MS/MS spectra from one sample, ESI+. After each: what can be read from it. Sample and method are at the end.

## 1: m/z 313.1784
313.1794 [100] C20H25O3+ (precursor)
159.0804 [52] C11H11O+
185.0960 [28] C13H13O+
267.1743 [9] C19H23O+ (CH2O2 lost)
95.0860 [9] C7H11+
81.0704 [8] C6H9+
212.2007 [7]
160.0838 [6]
157.1010 [6] C12H13+
107.0859 [6] C8H11+
93.0704 [6] C7H9+
121.1014 [5] C9H13+
125.0961 [5] C8H13O+
211.1115 [5] C15H15O+
109.1015 [5] C8H13+
149.0597 [5] C9H9O2+
186.0995 [4]
145.0647 [4] C10H9O+
277.2155 [4]
252.1506 [4]
109.0650 [4] C7H9O+
149.0958 [4] C10H13O+
Result: Likely formula C20H24O3 ([M+H]+, ion C20H25O3+). Retention 4.1 min.
Possible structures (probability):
  Cc1c2c(cc3occc13)C1(C)CCCC(C)(C(=O)O)C1CC2 as [M+H]+ (0.11)
  C=C(CO)c1ccc2c(c1)C(O)CC1C(C)(C(=O)O)CCCC21C as [M+H-H2O]+ (0.03)
  none of these (0.86)

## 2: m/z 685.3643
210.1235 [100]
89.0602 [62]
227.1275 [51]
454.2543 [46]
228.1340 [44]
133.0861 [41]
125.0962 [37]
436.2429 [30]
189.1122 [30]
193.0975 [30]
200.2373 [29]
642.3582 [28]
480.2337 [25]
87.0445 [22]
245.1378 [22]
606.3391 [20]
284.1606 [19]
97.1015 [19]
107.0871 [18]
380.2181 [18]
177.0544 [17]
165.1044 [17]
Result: Precursor loses HNCO to 642.3582. Fragments with one fitting formula: 97.1015 C7H13+, 89.0602 C4H9O2+, 87.0445 C4H7O2+. Possible markers: 89.0602 (polyethylene glycol unit). Retention 4.2 min.

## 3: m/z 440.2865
117.0913 [100] C6H13O2+
175.1328 [19] C9H19O3+
103.0757 [18] C5H11O2+
89.0602 [12] C4H9O2+
289.1645 [11]
133.0860 [9]
187.0964 [8] C9H15O4+
118.0961 [7]
125.0962 [6] C8H13O+
107.0859 [6] C8H11+
95.0497 [5] C6H7O+
95.0859 [5] C7H11+
93.0703 [5] C7H9+
99.0445 [5] C5H7O2+
109.1016 [5] C8H13+
81.0705 [5] C6H9+
Result: Likely formula C20H38O9 ([M+NH4]+, ion C20H42NO9+). Retention 4.2 min.

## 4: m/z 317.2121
317.2106 [100] C20H29O3+ (precursor)
91.0546 [80] C7H7+
226.2162 [58]
271.2051 [27] C19H27O+ (CH2O2 lost)
256.2268 [20]
199.1689 [18] C12H23O2+
175.0963 [16]
215.1429 [12] C15H19O+
253.1950 [11] C19H25+ (CH2O2 + H2O lost)
83.0860 [10] C6H11+
149.0960 [9] C10H13O+
123.1169 [9] C9H15+
129.0911 [8] C7H13O2+
111.0807 [8] C7H11O+
242.1748 [8]
125.0961 [7] C8H13O+
175.1117 [7] C12H15O+
299.2007 [7] C20H27O2+ (H2O lost)
272.2082 [6]
211.1478 [6] C16H19+
243.2105 [5] C18H27+ (C2H2O3 lost)
97.1015 [5] C7H13+
Result: Likely formula C20H28O3 ([M+H]+, ion C20H29O3+). Retention 4.2 min.

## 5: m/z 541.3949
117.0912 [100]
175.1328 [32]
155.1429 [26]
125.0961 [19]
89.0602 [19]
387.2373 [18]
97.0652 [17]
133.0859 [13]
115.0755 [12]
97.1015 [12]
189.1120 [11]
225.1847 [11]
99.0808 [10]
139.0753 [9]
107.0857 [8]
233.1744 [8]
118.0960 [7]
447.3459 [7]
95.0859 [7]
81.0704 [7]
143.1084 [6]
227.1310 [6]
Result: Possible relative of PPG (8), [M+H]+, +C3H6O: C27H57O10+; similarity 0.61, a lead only. Formula candidates: C27H57O10+ 0.41; C28H53N4O6+ 0.14. Fragments with one fitting formula: 107.0857 C8H11+, 99.0808 C6H11O+, 97.1015 C7H13+, 95.0859 C7H11+, 89.0602 C4H9O2+, 81.0704 C6H9+. Possible markers: 89.0602 (polyethylene glycol unit). Retention 4.2 min.

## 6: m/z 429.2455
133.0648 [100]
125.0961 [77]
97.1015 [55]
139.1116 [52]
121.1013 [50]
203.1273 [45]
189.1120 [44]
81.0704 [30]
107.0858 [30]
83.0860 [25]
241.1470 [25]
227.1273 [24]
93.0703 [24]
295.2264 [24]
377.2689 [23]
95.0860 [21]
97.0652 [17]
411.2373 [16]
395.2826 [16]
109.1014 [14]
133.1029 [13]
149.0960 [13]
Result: Formula candidates: C22H37O8+ 0.53. If C22H37O8+: assigned ions: 411.2373 C22H35O7+, 295.2264 C18H31O3+, 227.1273 C12H19O4+, 203.1273 C10H19O4+, 189.1120 C9H17O4+, 149.0960 C10H13O+, 139.1116 C9H15O+, 133.0648 C9H9O+, 125.0961 C8H13O+, 121.1013 C9H13+, 109.1014 C8H13+, 107.0858 C8H11+, 97.1015 C7H13+, 97.0652 C6H9O+, 95.0860 C7H11+, 93.0703 C7H9+, 83.0860 C6H11+, 81.0704 C6H9+. Precursor loses H2O to 411.2373. Retention 4.2 min.

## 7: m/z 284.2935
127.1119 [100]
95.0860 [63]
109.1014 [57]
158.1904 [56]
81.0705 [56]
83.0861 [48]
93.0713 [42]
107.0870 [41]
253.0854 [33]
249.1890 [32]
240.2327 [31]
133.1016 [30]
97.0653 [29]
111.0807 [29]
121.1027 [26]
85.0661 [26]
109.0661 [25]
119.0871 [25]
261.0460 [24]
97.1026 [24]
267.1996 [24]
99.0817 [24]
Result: Formula candidates: C18H38NO+ 0.26. Fragments with one fitting formula: 158.1904 C10H24N+, 83.0861 C6H11+, 81.0705 C6H9+. Retention 4.3 min.

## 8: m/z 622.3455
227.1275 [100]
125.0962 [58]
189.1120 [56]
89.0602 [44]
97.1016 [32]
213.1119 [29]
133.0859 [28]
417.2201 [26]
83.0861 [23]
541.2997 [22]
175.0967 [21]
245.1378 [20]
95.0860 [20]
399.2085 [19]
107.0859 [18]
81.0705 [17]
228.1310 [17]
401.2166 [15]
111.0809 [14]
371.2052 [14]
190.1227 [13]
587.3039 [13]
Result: Fragments with one fitting formula: 111.0809 C7H11O+, 107.0859 C8H11+, 97.1016 C7H13+, 95.0860 C7H11+, 89.0602 C4H9O2+, 83.0861 C6H11+, 81.0705 C6H9+. Possible markers: 89.0602 (polyethylene glycol unit). Retention 4.4 min.

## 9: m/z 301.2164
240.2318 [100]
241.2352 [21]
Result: The ion is C20H29O2+. This ion alone may not settle the call. Much of the strong signal is not assigned to this ion. Retention 4.5 min.

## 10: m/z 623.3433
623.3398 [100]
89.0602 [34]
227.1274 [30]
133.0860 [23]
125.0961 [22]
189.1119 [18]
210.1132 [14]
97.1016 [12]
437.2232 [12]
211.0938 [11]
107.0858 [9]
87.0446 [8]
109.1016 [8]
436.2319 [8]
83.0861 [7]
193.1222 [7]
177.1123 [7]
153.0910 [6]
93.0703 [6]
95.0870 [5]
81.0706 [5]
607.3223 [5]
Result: Fragments with one fitting formula: 109.1016 C8H13+, 107.0858 C8H11+, 97.1016 C7H13+, 93.0703 C7H9+, 89.0602 C4H9O2+, 87.0446 C4H7O2+, 83.0861 C6H11+, 81.0706 C6H9+. Possible markers: 89.0602 (polyethylene glycol unit). Retention 4.6 min.

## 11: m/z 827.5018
827.4981 [100] C38H76NaO17+ (precursor)
89.0603 [7] C4H9O2+
133.0860 [4]
125.0962 [3] C8H13O+
227.1273 [2] C12H19O4+
683.3853 [2] C30H60NaO15+
87.0446 [2] C4H7O2+
95.0871 [1]
97.1026 [1]
107.0872 [1]
177.1144 [1]
81.0711 [1]
353.2382 [1]
109.0661 [1]
189.1146 [1]
109.1026 [1]
83.0869 [1]
137.0976 [1]
93.0712 [1]
95.0503 [1] C6H7O+
133.1027 [1]
119.0868 [1]
Result: Tentatively CCCCCCCC(=O)OCCOCCOCCOCCOCCOCCOCCOCCOCCOCCOCCOCCOCCOCCOCCO (C38H76O17, [M+Na]+). This ion alone may not settle the call. Retention 4.7 min.

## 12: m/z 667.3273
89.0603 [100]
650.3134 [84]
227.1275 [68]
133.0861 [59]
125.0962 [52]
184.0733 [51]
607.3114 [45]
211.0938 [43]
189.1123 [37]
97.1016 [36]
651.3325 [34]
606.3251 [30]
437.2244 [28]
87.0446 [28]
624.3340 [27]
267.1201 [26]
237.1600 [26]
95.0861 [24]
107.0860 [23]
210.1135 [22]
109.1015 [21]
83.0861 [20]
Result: Fragments with one fitting formula: 109.1015 C8H13+, 107.0860 C8H11+, 97.1016 C7H13+, 95.0861 C7H11+, 89.0603 C4H9O2+, 87.0446 C4H7O2+, 83.0861 C6H11+. Possible markers: 89.0603 (polyethylene glycol unit). Retention 4.8 min.

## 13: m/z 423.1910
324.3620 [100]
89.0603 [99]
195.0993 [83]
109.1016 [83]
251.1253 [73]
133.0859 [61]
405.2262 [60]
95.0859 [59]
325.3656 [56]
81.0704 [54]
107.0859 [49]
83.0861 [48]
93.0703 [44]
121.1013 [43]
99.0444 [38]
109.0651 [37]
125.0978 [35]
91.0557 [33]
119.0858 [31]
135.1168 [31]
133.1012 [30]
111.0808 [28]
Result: Fragments with one fitting formula: 135.1168 C10H15+, 121.1013 C9H13+, 119.0858 C9H11+, 111.0808 C7H11O+, 109.1016 C8H13+, 107.0859 C8H11+, 99.0444 C5H7O2+, 95.0859 C7H11+, 93.0703 C7H9+, 89.0603 C4H9O2+, 83.0861 C6H11+, 81.0704 C6H9+. Possible markers: 89.0603 (polyethylene glycol unit). Retention 4.8 min.

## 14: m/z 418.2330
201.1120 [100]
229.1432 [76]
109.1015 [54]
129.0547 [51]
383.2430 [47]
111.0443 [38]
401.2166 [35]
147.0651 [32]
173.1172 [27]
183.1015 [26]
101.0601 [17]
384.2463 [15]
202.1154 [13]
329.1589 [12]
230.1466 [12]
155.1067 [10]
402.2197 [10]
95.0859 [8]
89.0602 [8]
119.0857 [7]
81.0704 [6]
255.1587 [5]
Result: Fragments with one fitting formula: 119.0857 C9H11+, 109.1015 C8H13+, 95.0859 C7H11+, 89.0602 C4H9O2+, 81.0704 C6H9+. Retention 4.8 min.

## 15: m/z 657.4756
117.0912 [100] C6H13O2+
227.1275 [73] C12H19O4+
125.0962 [37] C8H13O+
89.0602 [32] C4H9O2+
189.1120 [30] C9H17O4+
175.1328 [30] C9H19O3+
97.1016 [22] C7H13+
163.1116 [18] C11H15O+
133.0860 [18]
115.0756 [16] C6H11O2+
397.2215 [14]
453.2483 [13]
154.1227 [13]
415.2312 [13]
265.1431 [13] C15H21O4+
107.0858 [12] C8H11+
435.2375 [11]
135.1168 [11] C10H15+
109.1015 [10] C8H13+
81.0704 [10] C6H9+
95.0859 [10] C7H11+
447.3458 [9]
Result: Ion formula probably C33H69O12+. This ion alone may not settle the call. Retention 4.8 min.

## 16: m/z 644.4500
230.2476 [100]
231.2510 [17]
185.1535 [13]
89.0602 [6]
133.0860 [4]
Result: Formula candidates: C38H62NO7+ 0.33. Fragments with one fitting formula: 89.0602 C4H9O2+. Retention 4.9 min.

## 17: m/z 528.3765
185.1535 [100] C11H21O2+
186.1568 [13]
89.0602 [10] C4H9O2+
133.0859 [7]
Result: Tentatively CCCCCCCCC(=O)OCCOCCOCCOCCOCCOCCOCCOCCO (C25H50O10, [M+NH4]+). Class: Fatty Acyls. Retention 4.9 min.
Possible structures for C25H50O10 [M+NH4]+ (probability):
  CCCCCCCCC(=O)OCCOCCOCCOCCOCCOCCOCCOCCO (0.62)
  none of these (0.38)

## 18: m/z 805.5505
89.0602 [100] C4H9O2+
133.0860 [45]
199.1692 [19] C12H23O2+
85.1017 [17] C6H13+
87.0446 [16] C4H7O2+
177.1120 [12]
117.0912 [11] C6H13O2+
90.0635 [4]
131.0704 [4] C6H11O3+
Result: Ion formula probably C39H81O16+. This ion alone may not settle the call. Retention 5.1 min.

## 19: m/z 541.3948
89.0602 [100] C4H9O2+
133.0860 [46]
85.1017 [19] C6H13+
177.1121 [12]
117.0913 [6] C6H13O2+
87.0446 [6] C4H7O2+
90.0635 [5]
215.2006 [4] C13H27O2+
Result: Tentatively CCCCCCCCCOCCOCCOCCOCCOCCOCCOCCOCCOCCO or a related isomer (C27H56O10, [M+H]+). Class: Organooxygen compounds. Retention 5.1 min.
Possible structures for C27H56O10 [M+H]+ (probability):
  CCCCCCCCCOCCOCCOCCOCCOCCOCCOCCOCCOCCO (0.41)
  none of these (0.59)

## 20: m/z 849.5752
89.0602 [100] C4H9O2+
199.1692 [51] C12H23O2+
133.0860 [49]
87.0446 [19] C4H7O2+
85.1017 [16] C6H13+
177.1120 [13]
117.0912 [11] C6H13O2+
131.0703 [4] C6H11O3+
Result: Ion formula probably C41H85O17+. This ion alone may not settle the call. Retention 5.1 min.

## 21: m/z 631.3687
199.1692 [100] C12H23O2+
89.0602 [49] C4H9O2+
227.1276 [29] C12H19O4+
133.0860 [25]
200.1726 [22]
189.1120 [20] C9H17O4+
125.0962 [20] C8H13O+
255.1588 [17] C14H23O4+
425.2530 [16] C23H37O7+
443.2637 [14] C23H39O8+
97.1016 [13] C7H13+
217.1432 [11] C11H21O4+
415.2322 [10] C21H35O8+
135.1168 [9] C10H15+
397.2221 [8] C21H33O7+
153.0910 [7] C9H13O2+
85.1017 [7] C6H13+
177.1121 [7]
595.3478 [6] C32H51O10+ (2 H2O lost)
153.1272 [6] C10H17O+
171.1014 [6] C9H15O3+
90.0635 [6]
Result: Ion formula probably C32H55O12+. Retention 5.1 min.

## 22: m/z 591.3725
591.3712 [100] C28H56NaO11+ (precursor)
89.0602 [12] C4H9O2+
133.0860 [6]
125.0962 [3] C8H13O+
87.0446 [2] C4H7O2+
227.1274 [2] C12H19O4+
189.1120 [2] C9H17O4+
97.1016 [2] C7H13+
419.2249 [2] C18H36NaO9+
177.1123 [2]
95.0859 [1] C7H11+
109.1014 [1] C8H13+
227.2001 [1] C14H27O2+
309.2783 [1]
83.0861 [1] C6H11+
81.0704 [1] C6H9+
107.0858 [1] C8H11+
79.0548 [1] C6H7+
102.0680 [1]
245.1378 [1]
93.0702 [1] C7H9+
123.0805 [1] C8H11O+
Result: Tentatively CCCCCCCCCC(=O)OCCOCCOCCOCCOCCOCCOCCOCCOCCO (C28H56O11, [M+Na]+). This ion alone may not settle the call. Retention 5.1 min.

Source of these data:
Source: Homo sapiens
Acquired on: Q Exactive
Preparation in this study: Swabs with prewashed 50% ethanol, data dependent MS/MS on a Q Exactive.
Extract: 50% ethanol swab
Material: skin or object surface swab
Study: MS Group 4 Person 4.1 through 4.4
Accession: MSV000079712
